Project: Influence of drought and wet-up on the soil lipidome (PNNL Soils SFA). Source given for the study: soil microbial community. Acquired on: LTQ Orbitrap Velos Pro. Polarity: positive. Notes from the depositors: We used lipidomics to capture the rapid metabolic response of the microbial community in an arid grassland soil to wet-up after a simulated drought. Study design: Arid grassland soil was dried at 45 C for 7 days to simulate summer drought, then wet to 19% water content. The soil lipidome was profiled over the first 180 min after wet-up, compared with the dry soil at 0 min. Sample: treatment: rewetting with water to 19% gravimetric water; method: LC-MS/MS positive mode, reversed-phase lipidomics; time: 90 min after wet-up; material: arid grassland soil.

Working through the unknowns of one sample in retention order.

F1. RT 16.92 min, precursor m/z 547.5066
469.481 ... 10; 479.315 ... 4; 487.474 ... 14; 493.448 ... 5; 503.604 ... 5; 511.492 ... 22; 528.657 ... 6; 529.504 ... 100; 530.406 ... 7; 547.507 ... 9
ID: Best ion formula, uncertain: C36H67O3+. This scan alone may not settle the call.

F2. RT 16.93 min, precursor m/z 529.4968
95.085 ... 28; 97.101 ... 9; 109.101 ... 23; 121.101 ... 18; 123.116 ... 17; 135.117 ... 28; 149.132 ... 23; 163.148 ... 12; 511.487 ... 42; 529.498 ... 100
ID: Best ion formula, uncertain: C36H65O2+.
Peak formulas, by exact mass: m/z 95.085 C7H11+; m/z 97.101 C7H13+; m/z 109.101 C8H13+; m/z 121.101 C9H13+; m/z 123.116 C9H15+; m/z 135.117 C10H15+; m/z 149.132 C11H17+; m/z 163.148 C12H19+; m/z 511.487 C36H63O+ (loss of H2O); m/z 529.498 precursor

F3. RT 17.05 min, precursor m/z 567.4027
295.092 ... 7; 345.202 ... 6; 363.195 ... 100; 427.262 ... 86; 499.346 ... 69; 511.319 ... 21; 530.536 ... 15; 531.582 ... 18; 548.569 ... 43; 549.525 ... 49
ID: Ion formula C36H55O5+; adduct and structure open. This scan alone may not settle the call. Much of the strong signal is not assigned to this ion.

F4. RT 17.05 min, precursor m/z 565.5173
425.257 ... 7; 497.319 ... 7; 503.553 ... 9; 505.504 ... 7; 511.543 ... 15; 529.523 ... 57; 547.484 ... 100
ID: Ion formula C36H69O4+; adduct and structure open. This scan alone may not settle the call. Much of the strong signal is not assigned to this ion.

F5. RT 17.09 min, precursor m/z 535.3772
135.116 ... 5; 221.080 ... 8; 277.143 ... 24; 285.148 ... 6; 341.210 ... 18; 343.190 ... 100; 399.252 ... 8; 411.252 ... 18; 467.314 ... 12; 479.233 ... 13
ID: Best ion formula, uncertain: C35H51O4+. Class: Prenol lipids.
Peak formulas, by exact mass: m/z 135.116 C10H15+; m/z 221.080 C12H13O4+; m/z 277.143 C16H21O4+; m/z 285.148 C18H21O3+; m/z 341.210 C22H29O3+ (loss of C13H22O); m/z 343.190 C21H27O4+ (loss of C14H24); m/z 399.252 C25H35O4+ (loss of C10H16); m/z 411.252 C26H35O4+ (loss of C9H16); m/z 467.314 C30H43O4+ (loss of C5H8)

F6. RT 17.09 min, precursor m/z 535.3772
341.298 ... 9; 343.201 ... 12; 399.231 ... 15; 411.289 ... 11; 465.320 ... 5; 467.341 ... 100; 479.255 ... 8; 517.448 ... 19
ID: Best ion formula, uncertain: C35H51O4+. This scan alone may not settle the call. Much of the strong signal is not assigned to this ion.

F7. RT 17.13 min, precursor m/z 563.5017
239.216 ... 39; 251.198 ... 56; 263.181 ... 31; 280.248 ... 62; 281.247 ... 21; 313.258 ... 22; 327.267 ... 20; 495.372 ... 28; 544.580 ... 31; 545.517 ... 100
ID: Ion formula C36H67O4+; adduct and structure open. This scan alone may not settle the call.

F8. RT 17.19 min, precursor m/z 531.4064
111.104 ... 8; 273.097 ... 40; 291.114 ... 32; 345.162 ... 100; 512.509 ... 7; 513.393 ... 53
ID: Best ion formula, uncertain: C30H59O5S+. This scan alone may not settle the call. Much of the strong signal is not assigned to this ion.

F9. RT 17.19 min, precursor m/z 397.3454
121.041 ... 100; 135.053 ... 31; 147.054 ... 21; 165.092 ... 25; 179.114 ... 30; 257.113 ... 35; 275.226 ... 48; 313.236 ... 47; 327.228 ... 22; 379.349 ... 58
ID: Best ion formula, uncertain: C28H45O+. This scan alone may not settle the call. Much of the strong signal is not assigned to this ion.

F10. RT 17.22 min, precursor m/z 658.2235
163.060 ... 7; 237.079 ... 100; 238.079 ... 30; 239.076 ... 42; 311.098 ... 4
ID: Formula candidates: C34H37NNaO11+, score 0.11.

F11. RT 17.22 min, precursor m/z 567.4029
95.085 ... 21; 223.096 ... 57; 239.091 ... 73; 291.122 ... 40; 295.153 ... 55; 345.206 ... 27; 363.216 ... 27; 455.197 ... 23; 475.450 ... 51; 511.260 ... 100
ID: C36H55O5+; most likely C36H54O5 as [M+H]+. No structure assigned.
Peak formulas, by exact mass: m/z 95.085 C7H11+; m/z 223.096 C12H15O4+; m/z 239.091 C12H15O5+; m/z 291.122 C16H19O5+; m/z 295.153 C16H23O5+; m/z 345.206 C21H29O4+; m/z 363.216 C21H31O5+

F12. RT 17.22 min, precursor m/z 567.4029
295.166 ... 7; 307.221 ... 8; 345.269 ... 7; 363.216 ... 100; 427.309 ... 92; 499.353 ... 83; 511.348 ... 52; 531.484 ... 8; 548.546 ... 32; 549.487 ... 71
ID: Best ion formula, uncertain: C36H55O5+.

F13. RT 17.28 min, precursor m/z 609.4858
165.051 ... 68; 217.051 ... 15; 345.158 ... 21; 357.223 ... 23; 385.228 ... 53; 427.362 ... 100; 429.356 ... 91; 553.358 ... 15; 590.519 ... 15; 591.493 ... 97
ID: Best ion formula, uncertain: C40H65O4+. This scan alone may not settle the call. Much of the strong signal is not assigned to this ion.

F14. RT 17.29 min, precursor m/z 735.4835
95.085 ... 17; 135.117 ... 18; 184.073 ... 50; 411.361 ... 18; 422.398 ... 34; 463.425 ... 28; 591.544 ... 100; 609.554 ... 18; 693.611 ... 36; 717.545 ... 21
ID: Low-mass fragments fit 135.117 C10H15+, 95.085 C7H11+.

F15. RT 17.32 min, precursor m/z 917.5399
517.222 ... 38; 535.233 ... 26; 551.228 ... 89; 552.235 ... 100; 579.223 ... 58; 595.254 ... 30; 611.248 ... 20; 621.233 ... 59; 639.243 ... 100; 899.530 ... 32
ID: Neutral losses: H2O to 899.530.
